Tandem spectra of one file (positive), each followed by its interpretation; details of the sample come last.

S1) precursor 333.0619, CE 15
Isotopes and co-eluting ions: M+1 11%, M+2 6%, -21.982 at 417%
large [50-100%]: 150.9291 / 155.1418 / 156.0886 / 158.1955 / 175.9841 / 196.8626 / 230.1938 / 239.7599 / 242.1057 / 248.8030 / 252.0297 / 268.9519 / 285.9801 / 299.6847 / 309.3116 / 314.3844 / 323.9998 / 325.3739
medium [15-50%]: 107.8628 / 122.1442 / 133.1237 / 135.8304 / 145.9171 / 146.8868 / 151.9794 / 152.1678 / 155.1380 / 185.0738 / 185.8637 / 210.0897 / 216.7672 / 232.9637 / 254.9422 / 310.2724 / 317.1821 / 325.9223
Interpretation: Best ion formula, uncertain: C12H14N4NaO4S+. Another ion of the same compound would help confirm this. Some main peaks are unassigned, so the spectrum may be mixed. Observed at 9.8 min.

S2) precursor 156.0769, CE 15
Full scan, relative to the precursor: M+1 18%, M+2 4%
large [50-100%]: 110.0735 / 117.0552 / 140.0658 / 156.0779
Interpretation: Ion formula C6H10N3O2+; adduct and structure open. Possibly formed in the source. Observed at 11.4 min.

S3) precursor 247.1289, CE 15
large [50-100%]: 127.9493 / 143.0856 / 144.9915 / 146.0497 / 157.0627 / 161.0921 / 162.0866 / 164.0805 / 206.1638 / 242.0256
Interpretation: Best ion formula, uncertain: C13H20NaO3+. Another ion of the same compound would help confirm this. Some main peaks are unassigned, so the spectrum may be mixed. The spectrum may be mixed. Observed at 10.1 min.

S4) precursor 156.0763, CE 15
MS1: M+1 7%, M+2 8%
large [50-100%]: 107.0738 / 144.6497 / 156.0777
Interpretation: Best ion formula, uncertain: C6H10N3O2+. This scan alone may not settle the call. Observed at 9.9 min.

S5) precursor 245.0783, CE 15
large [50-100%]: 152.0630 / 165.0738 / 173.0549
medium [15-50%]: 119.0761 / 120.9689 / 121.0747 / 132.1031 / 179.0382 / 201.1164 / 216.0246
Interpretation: No confident match or formula. The spectrum may be mixed. Observed at 11.4 min.

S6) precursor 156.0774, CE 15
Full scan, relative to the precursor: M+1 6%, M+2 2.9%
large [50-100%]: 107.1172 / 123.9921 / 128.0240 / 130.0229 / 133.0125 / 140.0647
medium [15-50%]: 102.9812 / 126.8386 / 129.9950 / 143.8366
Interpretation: Best ion formula, uncertain: C6H10N3O2+. This scan alone may not settle the call. Some main peaks are unassigned, so the spectrum may be mixed. Observed at 10.5 min.

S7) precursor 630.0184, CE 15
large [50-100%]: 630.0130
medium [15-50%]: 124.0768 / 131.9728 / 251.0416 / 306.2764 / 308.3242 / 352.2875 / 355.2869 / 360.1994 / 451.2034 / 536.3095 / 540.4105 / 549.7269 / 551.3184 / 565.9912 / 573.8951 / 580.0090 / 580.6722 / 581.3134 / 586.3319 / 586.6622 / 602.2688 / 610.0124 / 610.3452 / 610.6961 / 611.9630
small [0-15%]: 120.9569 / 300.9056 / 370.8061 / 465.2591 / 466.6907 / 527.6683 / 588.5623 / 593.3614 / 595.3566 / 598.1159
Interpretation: Losses from the precursor: HF to 610.0124. Small ions: 124.0768 C7H10NO+. The spectrum may be mixed. Observed at 8.7 min.

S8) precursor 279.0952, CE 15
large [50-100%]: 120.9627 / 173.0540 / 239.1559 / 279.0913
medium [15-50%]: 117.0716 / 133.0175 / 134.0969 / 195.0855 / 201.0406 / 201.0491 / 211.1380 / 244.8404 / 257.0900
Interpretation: Ion formula C18H16OP+; adduct and structure open. This scan alone may not settle the call. Some main peaks are unassigned, so the spectrum may be mixed. The spectrum may be mixed. Observed at 9.6 min.

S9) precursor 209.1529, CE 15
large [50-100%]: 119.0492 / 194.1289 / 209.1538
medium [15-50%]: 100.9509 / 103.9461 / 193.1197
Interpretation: Best ion formula, uncertain: C13H21O2+. This scan alone may not settle the call. The spectrum may be mixed. Observed at 9.9 min.

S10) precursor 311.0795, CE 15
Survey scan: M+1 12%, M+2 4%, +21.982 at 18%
large [50-100%]: 108.0439 [C6H6NO+] / 156.0776 [C6H10N3O2+]
medium [15-50%]: 141.0515 / 173.0573 [C6H9N2O4+] / 311.0815 [C12H15N4O4S+ precursor]
small [0-15%]: 110.0336 / 110.8918 / 113.0726 / 118.0518 / 131.0637 [C5H11N2S+] / 144.0549 / 147.9181 / 154.0583 / 154.0642 / 156.0112 [C6H6NO2S+] / 156.1878 / 157.0134 / 157.0178 [C4H5N4OS+] / 157.0812 / 159.0735 / 172.0518 / 173.0798 / 173.0971 / 173.7994 / 175.0347 / 180.0875 / 183.2131 / 188.0948 / 218.0148 / 218.0253 / 224.2415 / 229.1279 / 245.0976 / 245.1057 [C12H13N4O2+] / 276.9202 / 311.0754
Interpretation: Tentatively Sulfadimethoxine, COc1cc(NS(=O)(=O)c2ccc(N)cc2)nc(OC)n1 (C12H14N4O4S, [M+H]+). Class: Benzene and substituted derivatives. Observed at 12.1 min.
Possible structures for C12H14N4O4S [M+H]+ (probability): Sulfadimethoxine, COc1cc(NS(=O)(=O)c2ccc(N)cc2)nc(OC)n1 (0.58); sulphamoprine, COc1cc(OC)nc(NS(=O)(=O)c2ccc(N)cc2)n1 (0.08); Sulfadoxine, COc1ncnc(NS(=O)(=O)c2ccc(N)cc2)c1OC (0.07); other (0.27)

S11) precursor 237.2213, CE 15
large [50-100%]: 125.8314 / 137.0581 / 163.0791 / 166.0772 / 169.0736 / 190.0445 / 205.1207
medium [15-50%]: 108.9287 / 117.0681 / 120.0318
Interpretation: Best ion formula, uncertain: C16H29O+. This scan alone may not settle the call. Some main peaks are unassigned, so the spectrum may be mixed. The spectrum may be mixed. Observed at 12.3 min.

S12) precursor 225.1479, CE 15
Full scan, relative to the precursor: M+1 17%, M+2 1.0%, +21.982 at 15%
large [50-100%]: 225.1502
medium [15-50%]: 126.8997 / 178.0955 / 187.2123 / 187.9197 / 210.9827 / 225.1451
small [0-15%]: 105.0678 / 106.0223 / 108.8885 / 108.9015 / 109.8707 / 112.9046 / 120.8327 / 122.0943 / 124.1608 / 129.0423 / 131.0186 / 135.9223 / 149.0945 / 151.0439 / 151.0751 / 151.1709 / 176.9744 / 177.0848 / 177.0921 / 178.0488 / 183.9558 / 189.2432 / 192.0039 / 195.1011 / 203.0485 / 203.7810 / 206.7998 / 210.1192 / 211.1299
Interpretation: Best ion formula, uncertain: C13H21O3+. This scan alone may not settle the call. Some main peaks are unassigned, so the spectrum may be mixed. Observed at 9.4 min.

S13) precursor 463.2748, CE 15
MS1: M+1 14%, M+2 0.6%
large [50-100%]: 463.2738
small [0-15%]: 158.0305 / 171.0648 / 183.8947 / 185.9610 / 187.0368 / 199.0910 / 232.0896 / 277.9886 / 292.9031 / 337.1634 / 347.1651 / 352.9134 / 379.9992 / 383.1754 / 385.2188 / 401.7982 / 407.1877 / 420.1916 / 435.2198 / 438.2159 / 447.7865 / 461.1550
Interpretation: Likely multiply charged ion. Another ion of the same compound would help confirm this. Observed at 9.0 min.

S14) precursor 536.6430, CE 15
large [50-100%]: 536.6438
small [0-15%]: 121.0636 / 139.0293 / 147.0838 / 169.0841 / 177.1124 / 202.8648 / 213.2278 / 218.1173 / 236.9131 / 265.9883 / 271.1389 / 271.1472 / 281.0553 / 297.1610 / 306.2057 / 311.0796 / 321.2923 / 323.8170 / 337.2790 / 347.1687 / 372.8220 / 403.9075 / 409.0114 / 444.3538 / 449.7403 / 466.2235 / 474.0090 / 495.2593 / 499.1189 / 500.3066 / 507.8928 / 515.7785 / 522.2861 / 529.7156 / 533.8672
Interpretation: Likely multiply charged ion. Another ion of the same compound would help confirm this. The spectrum may be mixed. Observed at 8.8 min.

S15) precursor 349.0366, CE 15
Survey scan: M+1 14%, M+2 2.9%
large [50-100%]: 121.1012 [C9H13+] / 189.0238 [C8H5N4S+] / 207.0319 / 230.1375
medium [15-50%]: 121.0979 / 316.8771
Interpretation: [M+K]+ of C12H14N4O4S, probably Sulfadimethoxine, COc1cc(NS(=O)(=O)c2ccc(N)cc2)nc(OC)n1. Class: Benzene and substituted derivatives. Another ion of the same compound would help confirm this. Observed at 11.9 min.

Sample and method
MS platform: Waters SYNAPT G2-S
